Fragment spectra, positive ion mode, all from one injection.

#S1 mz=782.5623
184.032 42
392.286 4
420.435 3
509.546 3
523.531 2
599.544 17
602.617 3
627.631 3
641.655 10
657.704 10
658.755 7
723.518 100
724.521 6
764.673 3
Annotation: Best ion formula, uncertain: C42H82NNaO8P+. A better scan would help confirm this. Retention time: 3578 s.

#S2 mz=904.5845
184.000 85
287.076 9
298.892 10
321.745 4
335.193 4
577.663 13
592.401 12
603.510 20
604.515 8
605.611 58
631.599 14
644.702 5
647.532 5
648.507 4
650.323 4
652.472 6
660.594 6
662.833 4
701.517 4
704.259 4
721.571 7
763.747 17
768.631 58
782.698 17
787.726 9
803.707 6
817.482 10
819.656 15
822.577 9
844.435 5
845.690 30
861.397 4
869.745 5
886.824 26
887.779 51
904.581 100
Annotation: Best ion formula, uncertain: C47H87NO13P+. Confidence 0.58. Retention time: 3582 s.
Peak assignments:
184.000 C3H7NO6P+
287.076 C12H15O8+
592.401 C30H58NO10+
603.510 C35H72O5P+
631.599 C42H79O3+
647.532 C37H76O6P+
648.507 C39H71NO4P+
701.517 C39H73O10+
721.571 C40H82O8P+
768.631 C45H86NO8+
817.482 C42H74O13P+ (C5H13N lost)
904.581 C47H87NO13P+ precursor

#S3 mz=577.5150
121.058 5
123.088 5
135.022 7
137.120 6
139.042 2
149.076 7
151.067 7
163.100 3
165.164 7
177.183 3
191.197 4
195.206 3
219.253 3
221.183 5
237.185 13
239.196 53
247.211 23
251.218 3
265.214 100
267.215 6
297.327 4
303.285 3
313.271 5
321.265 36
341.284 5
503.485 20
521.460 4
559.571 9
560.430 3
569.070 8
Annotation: Best ion formula, uncertain: C37H69O4+. Retention time: 3585 s.

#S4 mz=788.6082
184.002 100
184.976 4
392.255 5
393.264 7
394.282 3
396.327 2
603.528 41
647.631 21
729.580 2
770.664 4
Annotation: Best ion formula, uncertain: C44H87NO8P+. A better scan would help confirm this. Retention time: 3587 s.

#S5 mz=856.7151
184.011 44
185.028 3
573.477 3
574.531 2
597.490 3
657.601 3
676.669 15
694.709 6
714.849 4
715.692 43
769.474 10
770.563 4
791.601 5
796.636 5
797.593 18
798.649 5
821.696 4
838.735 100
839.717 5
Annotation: Best ion formula, uncertain: C50H98NO9+. A better scan would help confirm this. Some main peaks are unassigned, so the spectrum may be mixed. Retention time: 3591 s.

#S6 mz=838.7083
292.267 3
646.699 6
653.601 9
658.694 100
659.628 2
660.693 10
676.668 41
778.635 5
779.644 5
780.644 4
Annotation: Ion formula C50H96NO8+; adduct and structure open. Class: Sphingolipids. A better scan would help confirm this. Confidence 0.96. Retention time: 3596 s.

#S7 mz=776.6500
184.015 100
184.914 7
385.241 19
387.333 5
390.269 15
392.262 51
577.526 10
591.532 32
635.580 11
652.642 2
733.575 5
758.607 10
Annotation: A weak lead: PC O-36:0, C44H90NO7P, [M+H]+. A better scan would help confirm this. Confidence 0.58. Retention time: 3598 s.
Peak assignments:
184.015 C7H7NO3P+
577.526 C34H74O4P+

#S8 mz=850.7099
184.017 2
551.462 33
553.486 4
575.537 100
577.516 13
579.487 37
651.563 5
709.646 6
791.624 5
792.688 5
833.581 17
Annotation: Best ion formula, uncertain: C51H96NO8+. Retention time: 3599 s.
Peak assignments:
575.537 C38H71O3+
577.516 C37H69O4+
709.646 C48H85O3+

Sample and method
Sample origin: Homo sapiens
Acquired on: LTQ Orbitrap Velos
Preparation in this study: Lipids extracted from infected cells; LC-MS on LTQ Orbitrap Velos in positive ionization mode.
Sample: dose: MOI 5; method: lipidomics, positive ionization, LTQ Orbitrap Velos; treatment: icSARS-CoV infection; time: 12 h post-infection; strain: 2B4; material: cells
Project: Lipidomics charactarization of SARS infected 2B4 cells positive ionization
